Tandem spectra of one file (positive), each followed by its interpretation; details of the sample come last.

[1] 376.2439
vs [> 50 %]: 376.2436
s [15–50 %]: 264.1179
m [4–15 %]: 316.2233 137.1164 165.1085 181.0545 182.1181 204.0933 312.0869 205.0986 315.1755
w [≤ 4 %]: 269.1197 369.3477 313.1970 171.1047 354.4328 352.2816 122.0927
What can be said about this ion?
Best ion formula, uncertain: C20H35NNaO4+. This scan alone may not settle the call. RT = 6.9 min

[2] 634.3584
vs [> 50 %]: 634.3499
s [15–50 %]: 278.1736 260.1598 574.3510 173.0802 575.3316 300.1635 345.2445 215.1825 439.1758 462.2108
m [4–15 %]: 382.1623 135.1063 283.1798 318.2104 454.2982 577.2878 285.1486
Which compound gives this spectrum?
Precursor loses C6H12O6 to 454.2982. RT = 7.0 min

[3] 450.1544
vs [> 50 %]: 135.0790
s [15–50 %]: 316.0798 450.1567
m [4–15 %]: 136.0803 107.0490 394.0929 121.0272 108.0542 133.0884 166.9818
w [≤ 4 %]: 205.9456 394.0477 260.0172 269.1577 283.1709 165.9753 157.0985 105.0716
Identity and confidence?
Best ion formula, uncertain: C26H28NO2S2+. RT = 7.0 min

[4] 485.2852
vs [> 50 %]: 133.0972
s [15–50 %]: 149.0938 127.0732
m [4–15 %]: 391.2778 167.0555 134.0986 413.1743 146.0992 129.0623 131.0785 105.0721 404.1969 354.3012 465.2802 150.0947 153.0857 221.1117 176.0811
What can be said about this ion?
Best ion formula, uncertain: C29H41O6+. This scan alone may not settle the call. Much of the strong signal is not assigned to this ion. RT = 7.0 min

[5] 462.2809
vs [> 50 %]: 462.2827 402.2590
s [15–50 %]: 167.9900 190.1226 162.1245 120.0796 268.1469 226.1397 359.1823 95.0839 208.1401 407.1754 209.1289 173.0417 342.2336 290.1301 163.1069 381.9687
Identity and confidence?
Precursor loses C2H4O2 to 402.2590. Low-mass fragments fit 163.1069 C6H15N2O3+. RT = 7.0 min

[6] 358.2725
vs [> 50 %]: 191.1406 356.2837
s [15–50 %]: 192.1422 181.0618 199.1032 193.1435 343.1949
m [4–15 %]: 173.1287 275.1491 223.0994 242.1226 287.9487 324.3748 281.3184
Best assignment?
Best ion formula, uncertain: C23H36NO2+. This scan alone may not settle the call. Much of the strong signal is not assigned to this ion. RT = 6.8 min

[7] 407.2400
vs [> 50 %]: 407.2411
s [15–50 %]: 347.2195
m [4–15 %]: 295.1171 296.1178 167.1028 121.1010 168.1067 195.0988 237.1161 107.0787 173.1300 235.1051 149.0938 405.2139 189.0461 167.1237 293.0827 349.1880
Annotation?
Best ion formula, uncertain: C21H36NaO6+. RT = 6.6 min.
Peaks:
- 121.1010 C9H13+
- 149.0938 C8H14NaO+
- 195.0988 C9H16NaO3+
- 295.1171 C13H20NaO6+
- 347.2195 C19H32NaO4+ (loss of C2H4O2)
- 407.2411 C21H36NaO6+ precursor

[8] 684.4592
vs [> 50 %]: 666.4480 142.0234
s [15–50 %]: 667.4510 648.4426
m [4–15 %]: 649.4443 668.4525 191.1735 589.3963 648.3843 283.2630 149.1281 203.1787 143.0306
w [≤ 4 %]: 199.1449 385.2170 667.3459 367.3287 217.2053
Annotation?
Best ion formula, uncertain: C34H62N5O9+. This scan alone may not settle the call. RT = 6.9 min.
Peaks:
- 149.1281 C6H17N2O2+
- 203.1787 C15H23+
- 283.2630 C18H35O2+
- 589.3963 C32H53N4O6+ (loss of C2H9NO3)
- 666.4480 C34H60N5O8+ (loss of H2O)
Possible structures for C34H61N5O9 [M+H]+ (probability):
- Stephensiolide K, CCCCCCCCCCCC(=O)NC1C(=O)NC(CO)C(=O)NC(CO)C(=O)NC(C(C)CC)C(=O)NC(C(C)CC)C(=O)OC1C: 0.17
- not listed: 0.83

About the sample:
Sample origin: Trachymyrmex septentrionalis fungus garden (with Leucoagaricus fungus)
Instrument: maXis
Extract: dichloromethane-methanol 2:1
Method: UPLC C18 reversed phase, maXis Q-TOF, ESI positive
Material: fungus garden
Health: healthy
Setting: North Carolina (colony collection site)
Latitude and longitude as deposited: 34.92 N, 79.35 W
Data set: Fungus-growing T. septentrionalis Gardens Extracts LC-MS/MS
